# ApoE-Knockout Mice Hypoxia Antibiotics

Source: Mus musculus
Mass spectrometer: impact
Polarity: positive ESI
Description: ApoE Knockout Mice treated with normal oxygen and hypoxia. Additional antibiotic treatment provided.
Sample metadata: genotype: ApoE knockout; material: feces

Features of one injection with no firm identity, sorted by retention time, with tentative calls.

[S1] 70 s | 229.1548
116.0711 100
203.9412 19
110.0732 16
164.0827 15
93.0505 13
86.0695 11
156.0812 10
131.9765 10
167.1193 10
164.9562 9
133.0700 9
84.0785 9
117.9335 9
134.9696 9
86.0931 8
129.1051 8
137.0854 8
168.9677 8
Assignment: Ion C11H21N2O3+, likely [M+H]+ of C11H20N2O3; structure open.
Assigned peaks: 164.0827 C10H12O2+• | 116.0711 C5H10NO2+

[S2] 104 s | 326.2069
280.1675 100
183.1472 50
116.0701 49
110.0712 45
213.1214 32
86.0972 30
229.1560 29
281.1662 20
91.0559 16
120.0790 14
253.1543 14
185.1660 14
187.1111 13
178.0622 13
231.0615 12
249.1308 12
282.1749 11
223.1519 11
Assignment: Tentative composition C16H28N3O4+. The call may need more than this one scan.

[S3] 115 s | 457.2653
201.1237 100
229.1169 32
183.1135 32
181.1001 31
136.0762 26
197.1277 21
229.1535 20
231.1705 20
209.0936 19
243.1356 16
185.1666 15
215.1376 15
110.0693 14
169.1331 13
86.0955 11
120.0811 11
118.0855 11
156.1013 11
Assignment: Tentative composition C21H37N4O7+.
Assigned peaks: 231.1705 C11H23N2O3+ | 201.1237 C9H17N2O3+ | 183.1135 C9H15N2O2+ | 169.1331 C9H17N2O+ | 156.1013 C8H14NO2+ | 136.0762 C8H10NO+ | 120.0811 C8H10N+

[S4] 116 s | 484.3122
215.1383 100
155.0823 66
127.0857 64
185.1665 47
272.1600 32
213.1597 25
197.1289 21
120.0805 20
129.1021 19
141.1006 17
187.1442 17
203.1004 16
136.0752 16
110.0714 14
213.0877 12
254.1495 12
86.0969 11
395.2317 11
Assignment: Tentative composition C23H42N5O6+.
Candidates for C23H41N5O6 [M+H]+, with the chance of each: CCC(C)C(N)C(=O)NC(C(=O)NCC(=O)N1CCCC1C(=O)NC(C(=O)O)C(C)C)C(C)C (in silico), p=0.09 | CC(C)CC(NC(=O)C(N)C(C)C)C(=O)NCC(=O)N1CCCC1C(=O)NC(C(=O)O)C(C)C, p=0.04 | not listed, p=0.87
Assigned peaks: 272.1600 C12H22N3O4+ | 254.1495 C12H20N3O3+ | 213.1597 C11H21N2O2+ | 213.0877 C9H13N2O4+ | 197.1289 C10H17N2O2+ | 187.1442 C9H19N2O2+ | 155.0823 C7H11N2O2+ | 136.0752 C8H10NO+ | 129.1021 C6H13N2O+ | 120.0805 C8H10N+ | 110.0714 C5H8N3+ | 86.0969 C5H12N+

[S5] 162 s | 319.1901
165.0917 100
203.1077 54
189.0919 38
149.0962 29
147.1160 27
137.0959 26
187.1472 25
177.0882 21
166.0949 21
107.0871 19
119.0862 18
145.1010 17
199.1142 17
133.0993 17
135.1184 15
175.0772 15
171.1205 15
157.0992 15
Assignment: Composition C19H27O4+; not identified further.

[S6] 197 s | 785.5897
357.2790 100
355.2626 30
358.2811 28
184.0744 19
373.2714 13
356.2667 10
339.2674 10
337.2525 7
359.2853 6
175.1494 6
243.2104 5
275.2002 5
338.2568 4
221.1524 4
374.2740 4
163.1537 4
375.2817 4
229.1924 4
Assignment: Composition C48H81O8+; not identified further. This scan alone may not settle the call.
Assigned peaks: 357.2790 C24H37O2+ | 355.2626 C24H35O2+ | 339.2674 C24H35O+ | 337.2525 C24H33O+ | 275.2002 C18H27O2+ | 243.2104 C18H27+ | 175.1494 C13H19+

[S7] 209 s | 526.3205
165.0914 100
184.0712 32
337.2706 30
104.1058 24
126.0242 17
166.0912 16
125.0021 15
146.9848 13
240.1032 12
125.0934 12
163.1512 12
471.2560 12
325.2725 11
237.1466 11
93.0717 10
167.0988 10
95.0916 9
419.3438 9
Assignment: Formula: undetermined. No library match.

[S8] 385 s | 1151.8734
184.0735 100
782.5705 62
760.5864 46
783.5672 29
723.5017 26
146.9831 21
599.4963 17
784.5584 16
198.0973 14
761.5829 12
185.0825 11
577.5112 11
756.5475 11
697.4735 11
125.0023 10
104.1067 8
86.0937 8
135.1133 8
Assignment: Fragments with one fitting formula: 135.1133 C5H15N2O2+, 104.1067 C5H14NO+. Formula: undetermined. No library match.

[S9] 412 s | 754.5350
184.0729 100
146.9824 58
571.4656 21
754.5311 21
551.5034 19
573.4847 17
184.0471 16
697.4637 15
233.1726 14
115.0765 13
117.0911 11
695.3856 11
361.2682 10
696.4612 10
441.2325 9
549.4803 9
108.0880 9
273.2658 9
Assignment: Tentative composition C40H78NNaO8P+. Class: Glycerophospholipids.
Assigned peaks: 754.5311 precursor | 696.4612 C36H68NNaO8P+ (loss of C4H10) | 573.4847 C35H66NaO4+ | 146.9824 C2H5NaO4P+ | 117.0911 C6H13O2+ | 115.0765 C6H11O2+

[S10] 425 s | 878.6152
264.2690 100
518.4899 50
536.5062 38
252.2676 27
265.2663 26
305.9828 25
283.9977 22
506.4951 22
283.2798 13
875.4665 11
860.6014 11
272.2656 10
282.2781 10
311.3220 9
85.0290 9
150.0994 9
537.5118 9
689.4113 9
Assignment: Tentative composition C46H88NO14+. This scan alone may not settle the call.
